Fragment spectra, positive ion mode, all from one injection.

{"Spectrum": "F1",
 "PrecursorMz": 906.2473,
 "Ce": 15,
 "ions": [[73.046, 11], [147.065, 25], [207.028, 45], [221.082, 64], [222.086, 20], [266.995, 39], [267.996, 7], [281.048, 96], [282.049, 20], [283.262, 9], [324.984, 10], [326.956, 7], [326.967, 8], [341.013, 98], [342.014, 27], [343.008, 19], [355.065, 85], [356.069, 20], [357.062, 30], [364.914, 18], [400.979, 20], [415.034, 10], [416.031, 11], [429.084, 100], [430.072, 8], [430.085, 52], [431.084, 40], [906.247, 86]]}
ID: Reads as siloxane background ion. This scan alone may not settle the call. Retention 1051 s.

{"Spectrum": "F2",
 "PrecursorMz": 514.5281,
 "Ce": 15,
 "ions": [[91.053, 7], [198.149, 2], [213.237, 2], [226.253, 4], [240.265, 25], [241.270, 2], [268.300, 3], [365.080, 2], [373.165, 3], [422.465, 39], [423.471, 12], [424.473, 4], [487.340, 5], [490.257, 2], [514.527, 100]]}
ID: Tentatively benzyl-methyl-di(tetradecyl)azanium, CCCCCCCCCCCCCC[N+](C)(CCCCCCCCCCCCCC)Cc1ccccc1 or a related isomer (C36H68N, [M]+). This scan alone may not settle the call. Retention 1051 s.
Peak assignments: 514.527 precursor; 422.465 C29H60N+; 268.300 C18H38N+; 240.265 C16H34N+; 226.253 C15H32N+; 91.053 C7H7+
Chance of each structure for C36H68N [M]+: benzyl-methyl-di(tetradecyl)azanium, CCCCCCCCCCCCCC[N+](C)(CCCCCCCCCCCCCC)Cc1ccccc1 0.30; CCCCCCCCCCCCCCC[N+](C)(CCCCCCCCCCCCC)Cc1ccccc1 (in silico) 0.04; something else 0.66

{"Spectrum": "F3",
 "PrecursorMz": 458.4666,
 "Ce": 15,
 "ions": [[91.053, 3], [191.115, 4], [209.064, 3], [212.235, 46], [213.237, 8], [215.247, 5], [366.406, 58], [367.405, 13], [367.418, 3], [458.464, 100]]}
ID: Neutral losses: C3H9NO2 to 367.405. Formula candidates: C32H60N+, score 0.23. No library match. Retention 1051 s.

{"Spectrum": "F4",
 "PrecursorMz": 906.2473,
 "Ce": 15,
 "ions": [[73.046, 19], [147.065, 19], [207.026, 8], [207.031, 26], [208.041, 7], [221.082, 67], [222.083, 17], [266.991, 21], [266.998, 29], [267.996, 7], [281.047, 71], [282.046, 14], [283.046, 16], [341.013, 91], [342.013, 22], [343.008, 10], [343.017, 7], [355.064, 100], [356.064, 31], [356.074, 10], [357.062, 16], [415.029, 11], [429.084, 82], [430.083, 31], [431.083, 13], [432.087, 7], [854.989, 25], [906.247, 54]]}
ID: Reads as siloxane background ion. This scan alone may not settle the call. Retention 1052 s.

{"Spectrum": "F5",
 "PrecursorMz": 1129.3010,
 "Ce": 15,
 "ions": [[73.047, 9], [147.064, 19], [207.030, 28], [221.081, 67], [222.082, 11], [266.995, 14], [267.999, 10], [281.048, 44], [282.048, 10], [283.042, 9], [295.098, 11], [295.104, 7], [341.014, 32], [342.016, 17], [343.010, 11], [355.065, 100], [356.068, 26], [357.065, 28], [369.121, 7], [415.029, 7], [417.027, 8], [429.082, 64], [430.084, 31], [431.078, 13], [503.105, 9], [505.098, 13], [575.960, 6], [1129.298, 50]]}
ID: Reads as siloxane background ion. Retention 1053 s.

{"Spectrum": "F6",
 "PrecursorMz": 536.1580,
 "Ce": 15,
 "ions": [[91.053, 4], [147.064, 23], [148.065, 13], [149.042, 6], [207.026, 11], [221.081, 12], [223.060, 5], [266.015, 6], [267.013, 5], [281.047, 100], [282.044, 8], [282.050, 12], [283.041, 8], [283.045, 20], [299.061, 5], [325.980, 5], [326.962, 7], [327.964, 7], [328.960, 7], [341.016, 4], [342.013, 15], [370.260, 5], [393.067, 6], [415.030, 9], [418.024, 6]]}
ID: Reads as siloxane background ion. This scan alone may not settle the call. Retention 1053 s.

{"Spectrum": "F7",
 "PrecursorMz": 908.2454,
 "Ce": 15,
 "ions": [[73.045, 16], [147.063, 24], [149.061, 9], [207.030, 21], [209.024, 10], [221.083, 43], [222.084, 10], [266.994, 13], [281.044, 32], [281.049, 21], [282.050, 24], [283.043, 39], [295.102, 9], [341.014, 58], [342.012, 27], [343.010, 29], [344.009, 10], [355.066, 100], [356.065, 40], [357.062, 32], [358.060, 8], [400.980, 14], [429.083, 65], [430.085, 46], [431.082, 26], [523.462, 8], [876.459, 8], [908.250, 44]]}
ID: Reads as siloxane background ion. Retention 1053 s.

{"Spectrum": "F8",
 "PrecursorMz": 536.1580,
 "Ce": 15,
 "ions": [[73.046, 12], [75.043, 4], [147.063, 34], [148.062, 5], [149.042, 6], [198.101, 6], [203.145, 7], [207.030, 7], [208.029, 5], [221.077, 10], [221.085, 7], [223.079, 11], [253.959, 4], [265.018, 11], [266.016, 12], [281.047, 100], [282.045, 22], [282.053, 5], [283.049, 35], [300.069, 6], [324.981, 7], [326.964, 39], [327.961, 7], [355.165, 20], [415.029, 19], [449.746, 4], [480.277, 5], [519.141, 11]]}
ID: Reads as siloxane background ion. This scan alone may not settle the call. Retention 1055 s.

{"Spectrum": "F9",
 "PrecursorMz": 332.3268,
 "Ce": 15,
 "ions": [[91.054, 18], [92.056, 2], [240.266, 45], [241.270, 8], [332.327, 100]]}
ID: Benzyl-dimethyl-tetradecylammonium, CCCCCCCCCCCCCC[N+](C)(C)Cc1ccccc1 or a close isomer (C23H42N, [M]+). This scan alone may not settle the call. Retention 1055 s.
Peak assignments: 332.327 precursor; 240.266 C16H34N+; 91.054 C7H7+
Chance of each structure for C23H42N [M]+: Benzyl-dimethyl-tetradecylammonium, CCCCCCCCCCCCCC[N+](C)(C)Cc1ccccc1 0.90; something else 0.10

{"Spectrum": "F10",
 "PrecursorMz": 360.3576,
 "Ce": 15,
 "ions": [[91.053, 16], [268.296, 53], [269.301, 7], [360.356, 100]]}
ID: Formula candidates: C25H46N+, score 0.24. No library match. Retention 1055 s.

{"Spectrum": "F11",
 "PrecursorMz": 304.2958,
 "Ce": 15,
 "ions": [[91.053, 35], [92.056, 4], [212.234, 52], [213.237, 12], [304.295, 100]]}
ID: [M]+ of C21H38N; probably Benzododecinium, CCCCCCCCCCCC[N+](C)(C)Cc1ccccc1 or a near isomer. This scan alone may not settle the call. Retention 1055 s.
Peak assignments: 304.295 precursor; 212.234 C14H30N+; 91.053 C7H7+
Chance of each structure for C21H38N [M]+: Benzododecinium, CCCCCCCCCCCC[N+](C)(C)Cc1ccccc1 0.88; something else 0.12

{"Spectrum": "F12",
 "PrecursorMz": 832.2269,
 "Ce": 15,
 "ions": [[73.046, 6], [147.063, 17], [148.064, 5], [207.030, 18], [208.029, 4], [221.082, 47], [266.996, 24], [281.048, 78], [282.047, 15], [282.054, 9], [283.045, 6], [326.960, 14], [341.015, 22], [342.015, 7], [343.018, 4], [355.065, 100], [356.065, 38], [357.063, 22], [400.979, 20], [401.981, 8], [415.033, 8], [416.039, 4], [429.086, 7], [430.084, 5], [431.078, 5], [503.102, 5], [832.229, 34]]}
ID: Reads as siloxane background ion. Retention 1056 s.

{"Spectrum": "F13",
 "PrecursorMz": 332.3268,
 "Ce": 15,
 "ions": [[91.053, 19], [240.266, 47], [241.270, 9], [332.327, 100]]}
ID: [M]+ of C23H42N; probably Benzyl-dimethyl-tetradecylammonium, CCCCCCCCCCCCCC[N+](C)(C)Cc1ccccc1 or a near isomer. This scan alone may not settle the call. Retention 1056 s.
Peak assignments: 332.327 precursor; 240.266 C16H34N+; 91.053 C7H7+
Chance of each structure for C23H42N [M]+: Benzyl-dimethyl-tetradecylammonium, CCCCCCCCCCCCCC[N+](C)(C)Cc1ccccc1 0.89; something else 0.11

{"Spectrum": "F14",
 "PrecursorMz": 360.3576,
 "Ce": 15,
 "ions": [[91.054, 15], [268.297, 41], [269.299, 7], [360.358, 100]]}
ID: [M]+ of C25H46N; probably Cetalkonium, CCCCCCCCCCCCCCCC[N+](C)(C)Cc1ccccc1 or a near isomer. Likely class: Benzene and substituted derivatives. Retention 1056 s.
Peak assignments: 360.358 precursor; 268.297 C18H38N+; 91.054 C7H7+
Chance of each structure for C25H46N [M]+: Cetalkonium, CCCCCCCCCCCCCCCC[N+](C)(C)Cc1ccccc1 0.79; something else 0.21

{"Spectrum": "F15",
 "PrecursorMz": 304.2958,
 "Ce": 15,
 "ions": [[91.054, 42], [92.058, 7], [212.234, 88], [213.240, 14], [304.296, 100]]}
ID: [M]+ of C21H38N; probably Benzododecinium, CCCCCCCCCCCC[N+](C)(C)Cc1ccccc1 or a near isomer. Likely class: Benzene and substituted derivatives. This scan alone may not settle the call. Retention 1056 s.
Peak assignments: 304.296 precursor; 212.234 C14H30N+; 91.054 C7H7+
Chance of each structure for C21H38N [M]+: Benzododecinium, CCCCCCCCCCCC[N+](C)(C)Cc1ccccc1 0.88; something else 0.12

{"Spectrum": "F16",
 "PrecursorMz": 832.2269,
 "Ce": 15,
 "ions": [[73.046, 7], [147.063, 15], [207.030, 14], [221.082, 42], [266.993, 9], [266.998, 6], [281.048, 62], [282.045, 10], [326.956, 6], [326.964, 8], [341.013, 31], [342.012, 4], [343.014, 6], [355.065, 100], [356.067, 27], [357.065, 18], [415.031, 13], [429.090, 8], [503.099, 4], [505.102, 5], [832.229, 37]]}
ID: Reads as siloxane background ion. Retention 1056 s.

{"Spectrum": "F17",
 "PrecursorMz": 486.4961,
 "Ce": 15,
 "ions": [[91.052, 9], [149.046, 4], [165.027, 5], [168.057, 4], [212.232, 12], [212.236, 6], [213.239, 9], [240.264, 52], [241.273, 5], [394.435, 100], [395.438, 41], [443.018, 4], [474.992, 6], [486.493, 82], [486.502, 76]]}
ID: Tentative composition C34H64N+. This scan alone may not settle the call. Retention 1057 s.

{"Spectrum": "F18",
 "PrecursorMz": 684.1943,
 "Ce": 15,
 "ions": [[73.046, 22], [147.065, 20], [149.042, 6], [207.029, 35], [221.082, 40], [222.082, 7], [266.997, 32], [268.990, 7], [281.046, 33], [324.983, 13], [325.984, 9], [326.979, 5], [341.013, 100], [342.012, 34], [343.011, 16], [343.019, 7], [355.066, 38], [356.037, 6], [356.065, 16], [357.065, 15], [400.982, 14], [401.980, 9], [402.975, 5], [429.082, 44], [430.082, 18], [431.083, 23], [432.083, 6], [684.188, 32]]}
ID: Reads as siloxane background ion. Retention 1058 s.

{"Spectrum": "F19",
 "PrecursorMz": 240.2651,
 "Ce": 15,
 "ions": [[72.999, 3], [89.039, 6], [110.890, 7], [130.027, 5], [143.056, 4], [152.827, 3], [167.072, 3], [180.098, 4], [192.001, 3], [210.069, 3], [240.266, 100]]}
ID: Tentative composition C16H34N+. May be an in-source fragment. Retention 1058 s.

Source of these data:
Acquired on: Waters SYNAPT G2-S
